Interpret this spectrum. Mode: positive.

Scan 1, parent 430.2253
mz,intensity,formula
85.0280,61,C4H5O2+
89.0592,21,C4H9O2+
97.0278,41,C5H5O2+
115.0747,23,C6H11O2+
127.0382,38,C6H7O3+
133.0486,31,C5H9O4+
143.0695,61,C7H11O3+
145.0489,53,C6H9O4+
154.0852,100,C8H12NO2+
171.1119,24,
172.0957,30,C8H14NO3+
187.0959,39,C9H15O4+
205.1055,35,C9H17O5+
223.1163,31,C9H19O6+
242.1484,39,
253.1268,28,C10H21O7+
413.2346,20,
430.2213,24,C17H36NO11+ (precursor)
Assignment: Best ion formula, uncertain: C17H36NO11+. RT 0.5 min.

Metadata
Source: Cucumis melo
Instrument: Q Exactive
Preparation in this study: Radicles extracted with methanol; C18 UHPLC (Kinetex 50x2 mm) with water/acetonitrile + 0.1% formic acid gradient; Q-Exactive positive-mode data-dependent MS/MS.
Material: seed radicle
Treatment: fengycin
Dataset: Bacterized roots 3 (missing samples)
